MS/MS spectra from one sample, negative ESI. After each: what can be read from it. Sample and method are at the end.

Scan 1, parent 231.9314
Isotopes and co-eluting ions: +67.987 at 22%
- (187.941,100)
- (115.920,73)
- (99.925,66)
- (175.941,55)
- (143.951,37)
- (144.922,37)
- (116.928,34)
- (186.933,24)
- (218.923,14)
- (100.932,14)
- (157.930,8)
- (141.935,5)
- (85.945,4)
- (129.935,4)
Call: Likely inorganic or metal-containing ion. RT 840 s. Energy setting: 25.

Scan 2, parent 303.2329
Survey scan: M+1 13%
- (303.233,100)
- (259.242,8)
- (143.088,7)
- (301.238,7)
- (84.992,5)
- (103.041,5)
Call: Tentative composition C20H31O2-. May be an in-source fragment. RT 840 s. Energy setting: 25.

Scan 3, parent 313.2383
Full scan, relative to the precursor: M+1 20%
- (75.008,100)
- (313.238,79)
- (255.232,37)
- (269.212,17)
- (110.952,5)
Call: Likely formula C18H34O4 ([M-H]-, ion C18H33O4-). RT 853 s. Energy setting: 25.

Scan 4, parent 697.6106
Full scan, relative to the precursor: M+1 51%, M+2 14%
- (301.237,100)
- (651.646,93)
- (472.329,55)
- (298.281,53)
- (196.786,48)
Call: Likely inorganic or metal-containing ion. This scan alone may not settle the call. RT 828 s. Energy setting: 25.

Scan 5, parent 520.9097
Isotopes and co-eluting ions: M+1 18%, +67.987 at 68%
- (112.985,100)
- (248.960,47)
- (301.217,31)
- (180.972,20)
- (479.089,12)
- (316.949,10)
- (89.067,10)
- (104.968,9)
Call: Likely inorganic or metal-containing ion. RT 851 s. Energy setting: 25.

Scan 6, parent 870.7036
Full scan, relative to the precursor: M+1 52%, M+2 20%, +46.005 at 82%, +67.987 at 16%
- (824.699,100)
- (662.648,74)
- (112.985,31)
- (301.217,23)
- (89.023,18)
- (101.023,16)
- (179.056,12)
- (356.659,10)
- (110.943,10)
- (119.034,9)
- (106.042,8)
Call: The ion is C50H96NO10-. RT 837 s. Energy setting: 25.

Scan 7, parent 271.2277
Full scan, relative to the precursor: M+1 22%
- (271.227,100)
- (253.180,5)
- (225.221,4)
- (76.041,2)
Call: Tentative composition C16H31O3-. RT 852 s. Energy setting: 25.

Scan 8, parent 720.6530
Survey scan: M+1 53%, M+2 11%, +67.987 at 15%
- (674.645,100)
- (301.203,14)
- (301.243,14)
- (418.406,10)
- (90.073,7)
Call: The ion is C45H86NO5-. This scan alone may not settle the call. RT 846 s. Energy setting: 25.

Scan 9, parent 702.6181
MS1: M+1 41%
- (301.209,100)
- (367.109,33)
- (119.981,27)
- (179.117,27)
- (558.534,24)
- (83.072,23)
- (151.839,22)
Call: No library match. Formula candidates: C41H85NO5P- 0.27. RT 832 s. Energy setting: 25.

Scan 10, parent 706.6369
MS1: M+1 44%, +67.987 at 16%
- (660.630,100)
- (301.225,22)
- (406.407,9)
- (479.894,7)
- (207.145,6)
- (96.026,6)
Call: Tentative composition C44H84NO5-. RT 844 s. Energy setting: 25.

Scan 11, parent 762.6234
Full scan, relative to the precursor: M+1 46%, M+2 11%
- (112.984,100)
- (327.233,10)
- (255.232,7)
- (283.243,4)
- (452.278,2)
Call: The ion is C44H85NNaO7-. This ion alone may not settle the call. RT 849 s. Energy setting: 25.

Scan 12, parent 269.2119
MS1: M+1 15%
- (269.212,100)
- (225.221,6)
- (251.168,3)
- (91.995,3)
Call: The ion is C16H29O3-. This scan alone may not settle the call. RT 837 s. Energy setting: 25.

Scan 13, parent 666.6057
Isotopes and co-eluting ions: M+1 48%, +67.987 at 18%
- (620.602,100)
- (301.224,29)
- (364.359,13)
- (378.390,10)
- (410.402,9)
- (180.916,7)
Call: The ion is C41H80NO5-. This scan alone may not settle the call. RT 854 s. Energy setting: 25.

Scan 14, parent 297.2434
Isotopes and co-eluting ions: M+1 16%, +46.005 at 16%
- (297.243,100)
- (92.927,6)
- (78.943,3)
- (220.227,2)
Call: Tentative composition C18H33O3-. RT 827 s. Energy setting: 25.

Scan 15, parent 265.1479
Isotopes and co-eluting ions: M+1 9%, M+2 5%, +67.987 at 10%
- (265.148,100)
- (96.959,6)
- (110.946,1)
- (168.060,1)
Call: Tentative composition C12H25O4S-. RT 829 s. Energy setting: 25.

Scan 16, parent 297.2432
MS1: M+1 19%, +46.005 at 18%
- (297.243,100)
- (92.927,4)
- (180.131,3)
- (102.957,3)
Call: Tentative composition C18H33O3-. This scan alone may not settle the call. RT 848 s. Energy setting: 25.

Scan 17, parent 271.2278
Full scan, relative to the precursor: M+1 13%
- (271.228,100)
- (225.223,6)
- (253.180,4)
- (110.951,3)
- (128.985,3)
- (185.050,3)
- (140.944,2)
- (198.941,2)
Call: Tentative composition C16H31O3-. RT 845 s. Energy setting: 25.

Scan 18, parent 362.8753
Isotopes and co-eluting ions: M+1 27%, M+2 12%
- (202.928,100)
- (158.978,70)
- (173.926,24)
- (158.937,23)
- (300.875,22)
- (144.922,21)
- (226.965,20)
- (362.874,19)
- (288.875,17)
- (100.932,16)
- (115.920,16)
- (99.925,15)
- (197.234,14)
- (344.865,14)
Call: Likely inorganic or metal-containing ion. RT 848 s. Energy setting: 25.

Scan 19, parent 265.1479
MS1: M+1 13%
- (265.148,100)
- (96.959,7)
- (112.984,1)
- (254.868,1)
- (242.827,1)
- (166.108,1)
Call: Tentative composition C12H25O4S-. RT 851 s. Energy setting: 25.

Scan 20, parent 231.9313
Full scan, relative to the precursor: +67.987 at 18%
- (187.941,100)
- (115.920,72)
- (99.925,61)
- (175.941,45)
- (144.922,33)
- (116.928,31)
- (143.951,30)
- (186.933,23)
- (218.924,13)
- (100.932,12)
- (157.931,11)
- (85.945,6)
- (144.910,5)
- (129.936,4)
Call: Likely inorganic or metal-containing ion. RT 833 s. Energy setting: 25.

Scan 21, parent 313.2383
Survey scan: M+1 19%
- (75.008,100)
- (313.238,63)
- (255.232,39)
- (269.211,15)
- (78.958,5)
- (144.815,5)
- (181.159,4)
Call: Peaks explained: 269.211 C16H29O3-, 255.232 C16H31O2-, 181.159 C12H21O-. Likely formula C18H34O4 ([M-H]-, ion C18H33O4-). RT 846 s. Energy setting: 25.

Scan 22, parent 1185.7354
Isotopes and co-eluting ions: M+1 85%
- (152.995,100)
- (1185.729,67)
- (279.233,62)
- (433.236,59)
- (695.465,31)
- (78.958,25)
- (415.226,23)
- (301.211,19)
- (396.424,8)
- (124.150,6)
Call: Assigned ions: 695.465 C39H68O8P-, 433.236 C21H38O7P-, 279.233 C18H31O2-, 152.995 C3H6O5P-. Likely formula C63H112O16P2 ([M-H]-, ion C63H111O16P2-). Likely class: Glycerophospholipids. RT 841 s. Energy setting: 25.
Ranked candidates for C63H112O16P2 [M-H]-: CCCCCC=CCC=CCCCCCCCC(=O)OCC(O)COP(=O)(O)OCC(O)COP(=O)(O)OCC(COC(=O)CCCCCCCC=CCC=CCCCCC)OC(=O)CCCCCCCC=CCC=CCCCCC, p=43% | 1,2,2'-trilinoleoyl-,1'-monolysocardiolipin, CCCCCC=CCC=CCCCCCCCC(=O)OCC(COP(=O)(O)OCC(O)COP(=O)(O)OCC(CO)OC(=O)CCCCCCCC=CCC=CCCCCC)OC(=O)CCCCCCCC=CCC=CCCCCC, p=15% | none of these, p=42%

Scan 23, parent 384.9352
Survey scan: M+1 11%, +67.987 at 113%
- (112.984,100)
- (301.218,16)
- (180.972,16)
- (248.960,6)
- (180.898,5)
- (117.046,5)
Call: Likely salt cluster ion: C6O6F9Na2-. RT 848 s. Energy setting: 25.

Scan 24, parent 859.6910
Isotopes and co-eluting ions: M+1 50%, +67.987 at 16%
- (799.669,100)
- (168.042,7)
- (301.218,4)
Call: Likely the lipid PE-Cer 44:1;O2 (C46H93N2O6P, [M+CH3COO]-). RT 849 s. Energy setting: 25.

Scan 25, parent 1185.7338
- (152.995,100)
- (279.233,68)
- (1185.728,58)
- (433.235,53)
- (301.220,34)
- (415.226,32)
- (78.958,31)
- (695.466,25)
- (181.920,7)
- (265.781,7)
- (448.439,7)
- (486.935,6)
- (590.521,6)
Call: Likely formula C63H112O16P2 ([M-H]-, ion C63H111O16P2-). Likely class: Glycerophospholipids. RT 833 s. Energy setting: 25.
Ranked candidates for C63H112O16P2 [M-H]-: CCCCCC=CCC=CCCCCCCCC(=O)OCC(O)COP(=O)(O)OCC(O)COP(=O)(O)OCC(COC(=O)CCCCCCCC=CCC=CCCCCC)OC(=O)CCCCCCCC=CCC=CCCCCC, p=43% | 1,2,2'-trilinoleoyl-,1'-monolysocardiolipin, CCCCCC=CCC=CCCCCCCCC(=O)OCC(COP(=O)(O)OCC(O)COP(=O)(O)OCC(CO)OC(=O)CCCCCCCC=CCC=CCCCCC)OC(=O)CCCCCCCC=CCC=CCCCCC, p=15% | none of these, p=42%

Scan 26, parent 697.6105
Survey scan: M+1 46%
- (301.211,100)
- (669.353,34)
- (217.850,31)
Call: Likely inorganic or metal-containing ion. This scan alone may not settle the call. RT 842 s. Energy setting: 25.

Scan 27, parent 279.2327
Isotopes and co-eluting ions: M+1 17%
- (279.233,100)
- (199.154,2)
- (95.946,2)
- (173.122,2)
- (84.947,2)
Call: Tentative composition C18H31O2-. May be an in-source fragment. RT 845 s. Energy setting: 25.

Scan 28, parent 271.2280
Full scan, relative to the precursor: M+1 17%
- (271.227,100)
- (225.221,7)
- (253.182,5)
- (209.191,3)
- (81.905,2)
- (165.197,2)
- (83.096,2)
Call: Tentative composition C16H31O3-. RT 835 s. Energy setting: 25.

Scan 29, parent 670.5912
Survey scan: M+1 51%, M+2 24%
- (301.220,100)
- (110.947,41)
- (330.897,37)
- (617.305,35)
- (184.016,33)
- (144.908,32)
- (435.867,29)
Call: Tentative composition C41H81ClNO3-. This ion alone may not settle the call. Some main peaks are unassigned, so the spectrum may be mixed. RT 849 s. Energy setting: 25.

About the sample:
MS platform: Thermo Q Exactive Plus Orbitrap
Preparation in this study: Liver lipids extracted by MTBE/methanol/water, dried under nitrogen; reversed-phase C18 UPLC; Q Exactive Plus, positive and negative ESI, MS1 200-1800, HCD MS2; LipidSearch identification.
Method: negative mode, reversed phase C18
Run type: pooled QC
Sample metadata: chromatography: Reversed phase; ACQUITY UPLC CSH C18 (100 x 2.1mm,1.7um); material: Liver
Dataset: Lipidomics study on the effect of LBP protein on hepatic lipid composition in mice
